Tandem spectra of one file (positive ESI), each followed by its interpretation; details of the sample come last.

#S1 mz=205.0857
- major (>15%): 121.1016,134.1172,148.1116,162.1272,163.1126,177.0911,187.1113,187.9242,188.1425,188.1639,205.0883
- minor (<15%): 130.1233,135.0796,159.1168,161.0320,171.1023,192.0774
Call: Ion formula probably C12H13O3+. This spectrum alone may not be enough to confirm it. It comes off at 48.0 min.

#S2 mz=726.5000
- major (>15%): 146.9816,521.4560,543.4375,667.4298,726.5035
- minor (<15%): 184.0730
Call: C38H74NNaO8P+; most likely C38H74NO8P as [M+Na]+. No structure assigned. Class: Glycerophospholipids. Estimated probability 0.87. It comes off at 48.1 min.
Assigned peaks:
146.9816 = C2H5NaO4P+
521.4560 = C33H61O4+
667.4298 = C35H65NaO8P+
726.5035 = precursor

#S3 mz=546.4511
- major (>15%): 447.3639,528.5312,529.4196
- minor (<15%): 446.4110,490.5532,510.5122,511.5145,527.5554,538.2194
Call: Ion formula probably C34H60NO4+. It comes off at 48.1 min.

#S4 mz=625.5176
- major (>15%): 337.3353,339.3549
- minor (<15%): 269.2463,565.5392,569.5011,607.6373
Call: Ion formula C41H69O4+; adduct and structure open. This scan alone may not settle the call. Much of the strong signal is not assigned to this ion. It comes off at 48.3 min.

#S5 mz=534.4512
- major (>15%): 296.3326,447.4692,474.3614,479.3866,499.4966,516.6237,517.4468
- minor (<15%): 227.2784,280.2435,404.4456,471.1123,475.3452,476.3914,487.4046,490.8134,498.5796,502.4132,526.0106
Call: Ion formula probably C33H60NO4+. It comes off at 48.3 min.

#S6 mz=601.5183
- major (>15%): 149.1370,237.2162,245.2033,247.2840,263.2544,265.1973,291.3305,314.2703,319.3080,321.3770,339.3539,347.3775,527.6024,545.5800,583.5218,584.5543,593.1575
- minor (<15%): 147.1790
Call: Ion formula probably C39H69O4+. This scan alone may not settle the call. It comes off at 48.4 min.

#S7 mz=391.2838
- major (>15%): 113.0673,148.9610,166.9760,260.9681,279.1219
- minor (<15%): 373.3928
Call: Ion formula probably C24H39O4+. This scan alone may not settle the call. Much of the strong signal is not assigned to this ion. It comes off at 48.5 min.

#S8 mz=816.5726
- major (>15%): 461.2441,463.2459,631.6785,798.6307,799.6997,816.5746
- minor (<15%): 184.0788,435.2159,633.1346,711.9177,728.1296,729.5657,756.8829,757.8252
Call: Ion formula probably C44H83NO10P+. This scan alone may not settle the call. Much of the strong signal is not assigned to this ion. It comes off at 48.7 min.

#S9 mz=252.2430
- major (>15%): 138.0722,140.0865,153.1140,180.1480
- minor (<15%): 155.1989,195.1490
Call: Ion formula C15H30N3+; adduct and structure open. This scan alone may not settle the call. It comes off at 48.8 min.

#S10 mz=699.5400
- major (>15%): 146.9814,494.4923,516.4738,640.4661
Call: C37H77N2NaO6P+; most likely C37H77N2O6P as [M+Na]+. No structure assigned. Estimated probability 0.90. It comes off at 48.8 min.
Assigned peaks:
146.9814 = C2H5NaO4P+
494.4923 = C32H64NO2+
640.4661 = C34H68NNaO6P+

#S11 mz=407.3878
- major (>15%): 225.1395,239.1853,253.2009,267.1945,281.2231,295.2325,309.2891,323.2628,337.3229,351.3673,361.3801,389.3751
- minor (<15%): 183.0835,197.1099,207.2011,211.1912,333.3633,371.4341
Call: A weak lead: FA 27:2, C27H50O2, [M+H]+. Much of the strong signal is not assigned to this ion. It comes off at 48.9 min.

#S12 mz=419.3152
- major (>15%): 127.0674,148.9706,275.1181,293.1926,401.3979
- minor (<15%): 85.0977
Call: Ion formula C26H43O4+; adduct and structure open. This scan alone may not settle the call. Much of the strong signal is not assigned to this ion. It comes off at 48.9 min.

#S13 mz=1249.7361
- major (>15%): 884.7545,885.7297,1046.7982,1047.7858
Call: Tentatively CCCCCCCCCCCCCC=CC(O)C(COC1OC(CO)C(OC2OC(CO)C(OC3OC(CO)C(O)C(O)C3NC(C)=O)C(OC3OC(CO)C(O)C(O)C3O)C2O)C(O)C1O)NC(=O)CCCCCCCCCCCCCCC or a related isomer (C60H110N2O23, [M+Na]+). Class: Sphingolipids. This scan alone may not settle the call. Estimated probability 0.52. It comes off at 49.2 min.

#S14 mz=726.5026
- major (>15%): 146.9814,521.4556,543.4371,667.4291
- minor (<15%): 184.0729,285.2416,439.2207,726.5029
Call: C38H74NNaO8P+; most likely C38H74NO8P as [M+Na]+. No structure assigned. Class: Glycerophospholipids. Estimated probability 0.87. It comes off at 49.2 min.
Assigned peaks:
146.9814 = C2H5NaO4P+
285.2416 = C17H33O3+
439.2207 = C21H37NaO6P+
667.4291 = C35H65NaO8P+
726.5029 = precursor

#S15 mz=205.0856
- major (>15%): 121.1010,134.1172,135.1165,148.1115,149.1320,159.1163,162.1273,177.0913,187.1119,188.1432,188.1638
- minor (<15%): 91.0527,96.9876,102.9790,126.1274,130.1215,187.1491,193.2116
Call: Ion formula probably C12H13O3+. This spectrum alone may not be enough to confirm it. It comes off at 49.2 min.

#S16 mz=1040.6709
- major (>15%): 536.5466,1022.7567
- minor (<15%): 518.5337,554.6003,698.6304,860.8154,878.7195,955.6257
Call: Ion formula probably C52H98NO19+. This ion alone may not settle the call. Much of the strong signal is not assigned to this ion. It comes off at 49.3 min.

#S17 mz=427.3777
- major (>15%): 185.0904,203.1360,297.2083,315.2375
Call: Ion formula C26H51O4+; adduct and structure open. This scan alone may not settle the call. Much of the strong signal is not assigned to this ion. It comes off at 49.4 min.

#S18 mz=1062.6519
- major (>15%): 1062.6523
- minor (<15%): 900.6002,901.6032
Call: C52H97NNaO19+; most likely C52H97NO19 as [M+Na]+. No structure assigned. Estimated probability 0.72. It comes off at 49.4 min.
Assigned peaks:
900.6002 = C46H87NNaO14+
1062.6523 = precursor

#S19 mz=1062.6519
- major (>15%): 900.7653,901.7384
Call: Ion formula probably C52H97NNaO19+. This scan alone may not settle the call. It comes off at 49.4 min.

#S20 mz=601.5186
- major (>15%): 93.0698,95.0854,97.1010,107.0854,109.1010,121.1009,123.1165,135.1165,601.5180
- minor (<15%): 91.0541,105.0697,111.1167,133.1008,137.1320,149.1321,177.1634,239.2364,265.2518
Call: C39H69O4+; most likely C39H70O5 as [M+H-H2O]+. No structure assigned. Estimated probability 0.83. It comes off at 49.5 min.
Assigned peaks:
91.0541 = C7H7+
93.0698 = C7H9+
95.0854 = C7H11+
97.1010 = C7H13+
105.0697 = C8H9+
107.0854 = C8H11+
109.1010 = C8H13+
111.1167 = C8H15+
121.1009 = C9H13+
123.1165 = C9H15+
133.1008 = C10H13+
135.1165 = C10H15+
137.1320 = C10H17+
149.1321 = C11H17+
177.1634 = C13H21+
239.2364 = C16H31O+
265.2518 = C18H33O+
601.5180 = precursor

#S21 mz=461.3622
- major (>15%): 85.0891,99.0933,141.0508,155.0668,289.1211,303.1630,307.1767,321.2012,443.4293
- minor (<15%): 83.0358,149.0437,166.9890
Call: Ion formula probably C29H49O4+. This scan alone may not settle the call. Much of the strong signal is not assigned to this ion. It comes off at 49.5 min.

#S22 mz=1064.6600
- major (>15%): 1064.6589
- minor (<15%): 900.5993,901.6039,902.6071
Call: Ion formula probably C52H97NNaO19+. What was isolated is the M+2 isotope of that ion. Estimated probability 0.64. It comes off at 49.5 min.

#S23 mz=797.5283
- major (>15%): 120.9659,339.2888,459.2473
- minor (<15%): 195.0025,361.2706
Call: Ion formula probably C42H79NaO10P+. It comes off at 49.7 min.
Assigned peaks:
195.0025 = C3H9NaO6P+
339.2888 = C21H39O3+
361.2706 = C21H38NaO3+

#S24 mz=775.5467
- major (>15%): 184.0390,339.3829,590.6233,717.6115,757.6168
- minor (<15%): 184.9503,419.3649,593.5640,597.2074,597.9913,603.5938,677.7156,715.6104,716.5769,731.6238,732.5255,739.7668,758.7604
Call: Ion formula probably C42H80O10P+. This scan alone may not settle the call. Much of the strong signal is not assigned to this ion. It comes off at 49.9 min.

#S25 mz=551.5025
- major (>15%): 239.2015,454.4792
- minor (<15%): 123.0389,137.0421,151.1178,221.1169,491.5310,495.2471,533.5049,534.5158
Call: Ion formula C35H67O4+; adduct and structure open. This scan alone may not settle the call. It comes off at 50.1 min.

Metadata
Source: Homo sapiens
MS platform: LTQ Orbitrap Velos
Time: 36 h
Extract: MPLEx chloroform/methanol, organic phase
Treatment: mock infection
Material: primary human airway epithelial cells
Method: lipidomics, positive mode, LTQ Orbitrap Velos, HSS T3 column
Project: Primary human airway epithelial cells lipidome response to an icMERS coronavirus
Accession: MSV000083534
